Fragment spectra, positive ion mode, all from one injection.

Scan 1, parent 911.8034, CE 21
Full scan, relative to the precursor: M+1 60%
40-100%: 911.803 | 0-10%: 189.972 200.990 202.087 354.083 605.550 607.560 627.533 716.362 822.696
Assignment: Best ion formula, uncertain: C57H108NaO6+. This scan alone may not settle the call. Retention 13.0 min.

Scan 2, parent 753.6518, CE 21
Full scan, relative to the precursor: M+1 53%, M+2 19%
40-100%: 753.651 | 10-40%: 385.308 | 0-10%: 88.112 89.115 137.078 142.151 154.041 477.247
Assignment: A weak lead: CE 24:3, C51H86O2, [M+Na]+. Retention 13.1 min.
Peak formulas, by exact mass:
m/z 154.041 C11H6O+•
m/z 385.308 C24H42NaO2+
m/z 753.651 C51H86NaO2+ precursor

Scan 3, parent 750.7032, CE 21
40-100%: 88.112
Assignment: Best ion formula, uncertain: C51H90NO2+. What was isolated is the M+2 isotope of that ion. The spectrum may be mixed. Retention 13.1 min.

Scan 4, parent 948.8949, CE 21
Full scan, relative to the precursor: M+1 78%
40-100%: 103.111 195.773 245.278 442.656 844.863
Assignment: Best ion formula, uncertain: C60H118NO6+. Much of the strong signal is not assigned to this ion. Retention 13.1 min.

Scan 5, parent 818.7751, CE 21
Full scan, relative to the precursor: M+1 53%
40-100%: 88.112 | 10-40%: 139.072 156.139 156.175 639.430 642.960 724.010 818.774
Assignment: Unassigned. Retention 13.1 min.

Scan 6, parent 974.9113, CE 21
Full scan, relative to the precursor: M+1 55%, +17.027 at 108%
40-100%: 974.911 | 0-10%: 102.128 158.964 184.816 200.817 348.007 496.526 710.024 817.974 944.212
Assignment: Best ion formula, uncertain: C62H120NO6+. This scan alone may not settle the call. Retention 13.1 min.

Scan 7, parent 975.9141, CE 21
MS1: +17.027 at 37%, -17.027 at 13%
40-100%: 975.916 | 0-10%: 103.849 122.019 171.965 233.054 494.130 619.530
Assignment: Best ion formula, uncertain: C62H120NO6+. What was isolated is the M+1 isotope of that ion. Retention 13.1 min.

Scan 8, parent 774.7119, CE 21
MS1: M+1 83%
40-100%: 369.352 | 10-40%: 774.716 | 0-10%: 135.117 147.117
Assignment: A weak lead: CE 26:4, C53H88O2, [M+NH4]+. Retention 13.1 min.
Peak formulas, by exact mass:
m/z 135.117 C10H15+
m/z 147.117 C11H15+
m/z 369.352 C27H45+
m/z 774.716 C53H92NO2+ precursor

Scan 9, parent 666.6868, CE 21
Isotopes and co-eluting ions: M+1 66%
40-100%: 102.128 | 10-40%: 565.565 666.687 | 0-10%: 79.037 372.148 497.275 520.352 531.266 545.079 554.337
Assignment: Formula candidates: C42H88N3O2+ (28% of fragment height). Retention 13.1 min.

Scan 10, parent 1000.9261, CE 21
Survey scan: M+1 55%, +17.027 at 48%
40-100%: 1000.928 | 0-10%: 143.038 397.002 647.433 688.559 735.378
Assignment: Best ion formula, uncertain: C64H122NO6+. This scan alone may not settle the call. Retention 13.2 min.

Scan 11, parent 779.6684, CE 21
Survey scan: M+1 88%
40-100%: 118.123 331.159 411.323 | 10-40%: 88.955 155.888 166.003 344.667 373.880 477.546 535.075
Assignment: Best ion formula, uncertain: C53H88NaO2+. This ion alone may not settle the call. Much of the strong signal is not assigned to this ion. Retention 13.2 min.

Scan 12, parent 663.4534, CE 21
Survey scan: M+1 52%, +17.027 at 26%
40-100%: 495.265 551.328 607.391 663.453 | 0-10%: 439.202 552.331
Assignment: Likely Tris(2,4-di-tert-butylphenyl)phosphate, CC(C)(C)c1ccc(OP(=O)(Oc2ccc(C(C)(C)C)cc2C(C)(C)C)Oc2ccc(C(C)(C)C)cc2C(C)(C)C)c(C(C)(C)C)c1 (C42H63O4P, [M+H]+). Class: Organic phosphoric acids and derivatives. Retention 13.2 min.
Ranked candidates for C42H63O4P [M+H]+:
Tris(2,4-di-tert-butylphenyl)phosphate, CC(C)(C)c1ccc(OP(=O)(Oc2ccc(C(C)(C)C)cc2C(C)(C)C)Oc2ccc(C(C)(C)C)cc2C(C)(C)C)c(C(C)(C)C)c1, p=0.81
none of these, p=0.19
Peak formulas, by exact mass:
m/z 439.202 C26H32O4P+
m/z 495.265 C30H40O4P+
m/z 551.328 C34H48O4P+
m/z 607.391 C38H56O4P+ (C4H8 lost)
m/z 663.453 C42H64O4P+ precursor

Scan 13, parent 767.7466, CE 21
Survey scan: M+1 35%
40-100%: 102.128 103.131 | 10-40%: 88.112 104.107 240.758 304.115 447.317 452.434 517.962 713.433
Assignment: Best ion formula, uncertain: C52H96NO2+. What was isolated is the M+1 isotope of that ion. Retention 13.2 min.

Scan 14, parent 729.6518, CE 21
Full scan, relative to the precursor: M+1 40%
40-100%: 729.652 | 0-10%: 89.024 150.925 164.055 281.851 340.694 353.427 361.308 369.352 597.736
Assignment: A weak lead: CE 22:1, C49H86O2, [M+Na]+. This ion alone may not settle the call. Retention 13.2 min.
Peak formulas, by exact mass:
m/z 361.308 C22H42NaO2+
m/z 369.352 C27H45+
m/z 729.652 C49H86NaO2+ precursor

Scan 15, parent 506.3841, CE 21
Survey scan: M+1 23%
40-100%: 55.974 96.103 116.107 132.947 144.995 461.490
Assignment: Best ion formula, uncertain: C30H52NO5+. Much of the strong signal is not assigned to this ion. Retention 13.2 min.

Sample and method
Species: Homo sapiens; human cytomegalovirus
Instrument: Thermo Orbitrap Exploris 240
Method: positive mode, reversed phase C18
Treatment: HCMV infection with phosphonoacetic acid
Dose: 100 ug/mL
Material: cultured primary fibroblast cells
Strain: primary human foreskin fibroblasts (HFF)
Time: 72 hours post infection
Dataset: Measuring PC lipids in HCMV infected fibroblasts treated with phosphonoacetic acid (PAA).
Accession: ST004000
